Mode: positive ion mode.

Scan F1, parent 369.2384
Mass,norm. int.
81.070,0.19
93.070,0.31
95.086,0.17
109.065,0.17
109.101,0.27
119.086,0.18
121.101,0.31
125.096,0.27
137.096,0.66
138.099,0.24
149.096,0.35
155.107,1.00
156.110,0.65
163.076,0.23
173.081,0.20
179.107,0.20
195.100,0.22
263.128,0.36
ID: Small ions: 173.081 C8H13O4+, 155.107 C9H15O2+, 149.096 C10H13O+, 125.096 C8H13O+, 119.086 C9H11+, 109.101 C8H13+, 109.065 C7H9O+, 95.086 C7H11+, 93.070 C7H9+, 81.070 C6H9+. No confident formula. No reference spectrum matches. It comes off at 332 s.

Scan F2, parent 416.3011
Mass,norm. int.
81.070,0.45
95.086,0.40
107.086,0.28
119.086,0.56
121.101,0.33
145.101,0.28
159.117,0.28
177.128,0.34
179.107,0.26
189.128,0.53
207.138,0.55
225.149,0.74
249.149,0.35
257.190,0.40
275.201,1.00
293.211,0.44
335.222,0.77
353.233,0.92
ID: Ion formula probably C22H42NO6+. The call may need more than this one scan. Confidence 0.69. It comes off at 334 s.
Peaks:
  81.070: C6H9+
  95.086: C7H11+
  107.086: C8H11+
  119.086: C9H11+
  145.101: C11H13+
  159.117: C12H15+
  177.128: C12H17O+
  179.107: C11H15O2+
  189.128: C13H17O+
  207.138: C13H19O2+
  225.149: C13H21O3+ (loss of C9H21NO3)
  335.222: C20H31O4+ (loss of C2H11NO2)
  353.233: C20H33O5+ (loss of C2H9NO)

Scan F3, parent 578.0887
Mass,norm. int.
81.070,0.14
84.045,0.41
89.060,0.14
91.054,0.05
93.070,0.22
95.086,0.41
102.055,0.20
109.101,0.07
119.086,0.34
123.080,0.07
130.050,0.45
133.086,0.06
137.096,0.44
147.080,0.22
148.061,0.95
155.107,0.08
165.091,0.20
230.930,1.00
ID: Small ions: 165.091 C10H13O2+, 155.107 C9H15O2+, 148.061 C5H10NO4+, 147.080 C10H11O+, 133.086 C6H13O3+, 130.050 C5H8NO3+, 123.080 C8H11O+, 119.086 C9H11+, 109.101 C8H13+, 102.055 C4H8NO2+, 95.086 C7H11+, 93.070 C7H9+, 89.060 C4H9O2+, 84.045 C4H6NO+, 81.070 C6H9+. Often a marker: 84.045 (glutamate or glutamine fragment); isomers are possible. Tentative formulas, best first: C19H26NNaO16P+ (100% of fragment height). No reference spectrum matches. It comes off at 336 s.

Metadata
MS platform: Q Exactive
Study design: Cultures of the diatom Pseudo-nitzschia cuspidata treated with jasmonic acid were analysed by LC-MS on a Q Exactive, alongside domoic acid and related standards, blanks and QC runs.
Material: 7'-COOH-L-NGG
Run type: standard
Method: Q Exactive
Title: 220420 PcuspJA EnvMetabOrbi
MassIVE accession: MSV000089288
